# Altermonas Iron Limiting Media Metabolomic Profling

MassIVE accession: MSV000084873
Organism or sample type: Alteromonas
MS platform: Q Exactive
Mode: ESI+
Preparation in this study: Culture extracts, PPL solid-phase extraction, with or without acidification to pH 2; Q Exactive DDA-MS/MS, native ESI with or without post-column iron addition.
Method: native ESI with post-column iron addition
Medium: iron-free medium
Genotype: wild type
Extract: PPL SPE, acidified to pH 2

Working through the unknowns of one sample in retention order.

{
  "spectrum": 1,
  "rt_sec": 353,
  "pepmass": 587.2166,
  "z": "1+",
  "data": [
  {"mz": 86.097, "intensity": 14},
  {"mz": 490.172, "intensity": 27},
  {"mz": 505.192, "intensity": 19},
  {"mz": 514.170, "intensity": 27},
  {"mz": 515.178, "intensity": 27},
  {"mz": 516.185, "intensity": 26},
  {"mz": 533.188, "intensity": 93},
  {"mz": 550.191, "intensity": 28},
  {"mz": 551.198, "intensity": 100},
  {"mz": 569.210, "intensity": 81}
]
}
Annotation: Neutral losses: 2 H2O to 551.198. By mass alone: 86.097 C5H12N+. Candidate ion formulas, none certain: C22H36N4NaO13+, score 0.16; C36H31N2O6+, score 0.10. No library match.

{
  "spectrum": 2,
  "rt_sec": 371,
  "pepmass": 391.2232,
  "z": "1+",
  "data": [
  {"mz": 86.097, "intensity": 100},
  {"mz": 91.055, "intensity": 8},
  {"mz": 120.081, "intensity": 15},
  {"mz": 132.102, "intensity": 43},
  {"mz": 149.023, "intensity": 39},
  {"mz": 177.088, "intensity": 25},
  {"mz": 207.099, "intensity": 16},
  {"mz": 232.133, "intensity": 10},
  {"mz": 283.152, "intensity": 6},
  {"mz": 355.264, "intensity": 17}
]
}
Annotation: By mass alone: 132.102 C6H14NO2+, 120.081 C8H10N+, 91.055 C7H7+, 86.097 C5H12N+. Commonly read as 86.097 (leucine or isoleucine immonium), though other structures fit. Formula: undetermined. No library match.

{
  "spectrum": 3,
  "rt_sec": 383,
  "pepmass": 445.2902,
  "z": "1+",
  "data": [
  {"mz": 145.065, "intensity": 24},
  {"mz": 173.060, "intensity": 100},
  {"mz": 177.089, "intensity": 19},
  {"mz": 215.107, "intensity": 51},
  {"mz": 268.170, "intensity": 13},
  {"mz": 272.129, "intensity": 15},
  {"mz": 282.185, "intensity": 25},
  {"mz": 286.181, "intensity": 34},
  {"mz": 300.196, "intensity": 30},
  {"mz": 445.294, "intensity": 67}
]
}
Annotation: Formula: undetermined. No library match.

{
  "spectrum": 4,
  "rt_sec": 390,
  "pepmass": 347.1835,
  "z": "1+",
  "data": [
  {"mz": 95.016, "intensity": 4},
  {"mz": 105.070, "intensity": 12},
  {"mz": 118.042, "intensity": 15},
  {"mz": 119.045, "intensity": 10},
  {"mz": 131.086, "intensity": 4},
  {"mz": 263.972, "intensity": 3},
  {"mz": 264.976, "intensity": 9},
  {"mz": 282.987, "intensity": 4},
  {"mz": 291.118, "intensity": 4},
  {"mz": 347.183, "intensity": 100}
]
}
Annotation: Best ion formula, uncertain: C18H28NaO5+. This ion alone may not settle the call.

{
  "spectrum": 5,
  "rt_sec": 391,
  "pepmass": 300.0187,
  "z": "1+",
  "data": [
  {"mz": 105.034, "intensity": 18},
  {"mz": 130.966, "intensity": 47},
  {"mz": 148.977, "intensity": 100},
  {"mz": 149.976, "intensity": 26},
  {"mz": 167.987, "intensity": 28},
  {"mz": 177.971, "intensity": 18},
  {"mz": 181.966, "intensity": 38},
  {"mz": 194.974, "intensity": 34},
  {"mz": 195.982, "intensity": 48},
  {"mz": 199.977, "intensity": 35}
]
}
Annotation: Reads as inorganic or metal-containing ion. Confidence 0.80.

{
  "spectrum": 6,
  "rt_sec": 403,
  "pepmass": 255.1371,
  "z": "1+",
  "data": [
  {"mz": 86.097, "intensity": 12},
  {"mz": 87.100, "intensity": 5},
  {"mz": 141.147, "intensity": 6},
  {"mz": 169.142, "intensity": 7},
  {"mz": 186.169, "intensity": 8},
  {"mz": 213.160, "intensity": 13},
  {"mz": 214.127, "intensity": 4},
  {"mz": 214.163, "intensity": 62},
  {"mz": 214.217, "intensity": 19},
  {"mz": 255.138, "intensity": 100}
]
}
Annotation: By mass alone: 86.097 C5H12N+. Commonly read as 86.097 (leucine or isoleucine immonium), though other structures fit. Formula: undetermined. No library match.

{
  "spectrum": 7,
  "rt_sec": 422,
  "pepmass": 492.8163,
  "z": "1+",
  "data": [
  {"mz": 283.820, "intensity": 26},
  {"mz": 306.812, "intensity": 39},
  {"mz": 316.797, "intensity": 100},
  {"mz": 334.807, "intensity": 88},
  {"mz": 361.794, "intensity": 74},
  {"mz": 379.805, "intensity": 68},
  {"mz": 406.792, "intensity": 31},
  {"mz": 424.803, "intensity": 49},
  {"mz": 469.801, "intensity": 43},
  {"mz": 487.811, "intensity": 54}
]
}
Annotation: Reads as inorganic or metal-containing ion. Confidence 0.80.

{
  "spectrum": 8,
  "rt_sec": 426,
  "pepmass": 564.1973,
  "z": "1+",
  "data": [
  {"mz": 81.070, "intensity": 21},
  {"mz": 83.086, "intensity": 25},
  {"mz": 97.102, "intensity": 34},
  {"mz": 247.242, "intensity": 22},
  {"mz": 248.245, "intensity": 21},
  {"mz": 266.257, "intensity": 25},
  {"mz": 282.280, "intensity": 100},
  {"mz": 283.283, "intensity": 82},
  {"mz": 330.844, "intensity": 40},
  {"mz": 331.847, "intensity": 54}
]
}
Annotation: By mass alone: 97.102 C7H13+, 83.086 C6H11+, 81.070 C6H9+. Formula: undetermined. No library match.

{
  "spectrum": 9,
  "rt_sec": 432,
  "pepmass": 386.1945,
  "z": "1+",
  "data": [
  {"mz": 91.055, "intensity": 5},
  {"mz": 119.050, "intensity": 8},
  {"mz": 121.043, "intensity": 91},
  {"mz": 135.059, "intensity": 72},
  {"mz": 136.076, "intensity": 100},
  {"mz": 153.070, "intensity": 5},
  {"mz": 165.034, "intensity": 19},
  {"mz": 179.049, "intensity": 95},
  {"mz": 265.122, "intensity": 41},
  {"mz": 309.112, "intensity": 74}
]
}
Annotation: By mass alone: 136.076 C8H10NO+, 91.055 C7H7+. Commonly read as 136.076 (tyrosine immonium), though other structures fit. Formula: undetermined. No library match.

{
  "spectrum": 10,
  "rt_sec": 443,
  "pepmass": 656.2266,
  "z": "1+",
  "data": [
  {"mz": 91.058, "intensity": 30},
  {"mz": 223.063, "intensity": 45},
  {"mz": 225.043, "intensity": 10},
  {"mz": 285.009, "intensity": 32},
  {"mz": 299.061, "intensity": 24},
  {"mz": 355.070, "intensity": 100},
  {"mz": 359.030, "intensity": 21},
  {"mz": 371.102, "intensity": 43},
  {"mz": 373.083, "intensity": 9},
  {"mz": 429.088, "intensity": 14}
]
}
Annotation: Reads as siloxane background ion. Confidence 0.95.

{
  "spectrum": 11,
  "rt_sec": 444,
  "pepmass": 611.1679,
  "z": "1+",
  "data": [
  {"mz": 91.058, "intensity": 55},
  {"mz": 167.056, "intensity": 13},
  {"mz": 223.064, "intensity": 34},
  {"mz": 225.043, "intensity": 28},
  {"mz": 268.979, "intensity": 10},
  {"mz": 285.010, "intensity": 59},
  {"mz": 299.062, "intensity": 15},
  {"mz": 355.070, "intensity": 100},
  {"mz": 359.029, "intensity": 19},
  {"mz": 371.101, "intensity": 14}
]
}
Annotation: Reads as siloxane background ion. Confidence 0.95.

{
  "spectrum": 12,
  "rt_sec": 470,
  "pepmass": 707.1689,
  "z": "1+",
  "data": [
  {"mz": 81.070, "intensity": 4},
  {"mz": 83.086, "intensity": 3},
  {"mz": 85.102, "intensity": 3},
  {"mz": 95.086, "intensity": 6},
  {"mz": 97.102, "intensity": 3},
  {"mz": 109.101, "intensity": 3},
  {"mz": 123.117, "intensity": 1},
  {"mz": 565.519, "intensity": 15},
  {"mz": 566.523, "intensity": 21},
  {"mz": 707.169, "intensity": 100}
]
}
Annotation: By mass alone: 123.117 C9H15+, 109.101 C8H13+, 97.102 C7H13+, 95.086 C7H11+, 85.102 C6H13+, 83.086 C6H11+, 81.070 C6H9+. Formula: undetermined. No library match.

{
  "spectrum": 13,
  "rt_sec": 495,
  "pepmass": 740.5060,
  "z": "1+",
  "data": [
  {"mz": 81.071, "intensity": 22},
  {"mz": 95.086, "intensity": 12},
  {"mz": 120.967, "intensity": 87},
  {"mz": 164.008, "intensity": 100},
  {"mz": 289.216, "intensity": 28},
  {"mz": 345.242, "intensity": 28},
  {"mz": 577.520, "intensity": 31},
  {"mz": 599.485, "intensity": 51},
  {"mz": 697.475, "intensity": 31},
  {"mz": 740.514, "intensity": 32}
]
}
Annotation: Neutral losses: C2H8NO4P to 599.485. By mass alone: 95.086 C7H11+, 81.071 C6H9+. Formula: undetermined. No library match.

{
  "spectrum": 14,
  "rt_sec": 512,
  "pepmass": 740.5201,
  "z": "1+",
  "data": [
  {"mz": 81.071, "intensity": 11, "assignment": "C6H9+"},
  {"mz": 83.086, "intensity": 9, "assignment": "C6H11+"},
  {"mz": 95.086, "intensity": 15, "assignment": "C7H11+"},
  {"mz": 120.966, "intensity": 94},
  {"mz": 164.008, "intensity": 100, "assignment": "C2H8NNaO4P+"},
  {"mz": 345.242, "intensity": 9, "assignment": "C22H33O3+"},
  {"mz": 577.517, "intensity": 27},
  {"mz": 599.501, "intensity": 37, "assignment": "C37H68NaO4+"},
  {"mz": 697.474, "intensity": 22},
  {"mz": 740.522, "intensity": 30, "assignment": "C39H76NNaO8P+ precursor"}
]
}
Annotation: C39H76NNaO8P+; most likely C39H76NO8P as [M+Na]+. No structure assigned. Likely class: Glycerophospholipids. Confidence 0.87.

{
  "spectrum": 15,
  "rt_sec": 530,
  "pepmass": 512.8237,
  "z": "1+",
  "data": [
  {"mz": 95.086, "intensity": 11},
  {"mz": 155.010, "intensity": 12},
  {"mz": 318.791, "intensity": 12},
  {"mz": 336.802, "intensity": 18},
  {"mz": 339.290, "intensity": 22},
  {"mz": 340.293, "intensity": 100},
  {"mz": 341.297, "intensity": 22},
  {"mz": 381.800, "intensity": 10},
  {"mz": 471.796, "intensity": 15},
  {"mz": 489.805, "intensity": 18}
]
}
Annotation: Reads as inorganic or metal-containing ion. This scan alone may not settle the call. Confidence 0.58.

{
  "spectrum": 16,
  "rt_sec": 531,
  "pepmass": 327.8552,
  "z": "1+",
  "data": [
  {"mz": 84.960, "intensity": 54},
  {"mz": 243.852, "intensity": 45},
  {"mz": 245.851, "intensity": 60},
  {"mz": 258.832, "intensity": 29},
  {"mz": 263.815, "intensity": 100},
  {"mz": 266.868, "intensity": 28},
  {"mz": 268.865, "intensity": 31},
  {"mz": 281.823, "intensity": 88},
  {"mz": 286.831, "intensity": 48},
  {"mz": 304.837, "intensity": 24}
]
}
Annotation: Reads as inorganic or metal-containing ion. Confidence 0.80.

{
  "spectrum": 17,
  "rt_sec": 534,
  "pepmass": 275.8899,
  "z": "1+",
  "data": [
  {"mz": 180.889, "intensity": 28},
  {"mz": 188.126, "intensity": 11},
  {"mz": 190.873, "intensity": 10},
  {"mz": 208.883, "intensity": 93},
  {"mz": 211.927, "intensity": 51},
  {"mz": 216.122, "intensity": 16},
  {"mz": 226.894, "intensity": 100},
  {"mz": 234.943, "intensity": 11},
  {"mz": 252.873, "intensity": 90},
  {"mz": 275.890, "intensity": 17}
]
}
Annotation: Reads as inorganic or metal-containing ion. Confidence 0.80.

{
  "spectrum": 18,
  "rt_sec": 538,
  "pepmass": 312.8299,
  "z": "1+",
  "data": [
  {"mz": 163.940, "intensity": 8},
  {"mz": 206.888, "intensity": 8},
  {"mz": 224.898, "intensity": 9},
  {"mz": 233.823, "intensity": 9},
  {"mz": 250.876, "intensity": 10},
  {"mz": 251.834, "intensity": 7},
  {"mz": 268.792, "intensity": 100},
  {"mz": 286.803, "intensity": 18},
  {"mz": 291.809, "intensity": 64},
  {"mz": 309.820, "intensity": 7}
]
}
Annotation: Reads as inorganic or metal-containing ion. Confidence 0.65.

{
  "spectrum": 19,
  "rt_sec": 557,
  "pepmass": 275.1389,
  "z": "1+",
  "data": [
  {"mz": 86.097, "intensity": 32, "assignment": "C5H12N+"},
  {"mz": 107.050, "intensity": 27, "assignment": "C7H7O+"},
  {"mz": 136.076, "intensity": 100, "assignment": "C8H10NO+"},
  {"mz": 171.113, "intensity": 18, "assignment": "C8H15N2O2+"},
  {"mz": 197.891, "intensity": 15},
  {"mz": 212.946, "intensity": 14},
  {"mz": 227.895, "intensity": 14},
  {"mz": 230.957, "intensity": 17},
  {"mz": 249.160, "intensity": 17},
  {"mz": 253.880, "intensity": 31}
]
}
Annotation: C15H19N2O3+; most likely C15H18N2O3 as [M+H]+. No structure assigned. Confidence 0.80.

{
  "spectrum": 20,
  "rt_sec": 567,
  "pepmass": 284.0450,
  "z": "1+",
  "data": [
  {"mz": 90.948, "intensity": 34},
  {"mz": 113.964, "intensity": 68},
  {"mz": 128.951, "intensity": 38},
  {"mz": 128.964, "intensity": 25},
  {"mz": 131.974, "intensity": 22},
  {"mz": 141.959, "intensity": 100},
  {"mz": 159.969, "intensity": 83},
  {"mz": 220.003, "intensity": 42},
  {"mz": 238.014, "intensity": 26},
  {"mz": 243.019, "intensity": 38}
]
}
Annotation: Reads as inorganic or metal-containing ion. Confidence 0.80.
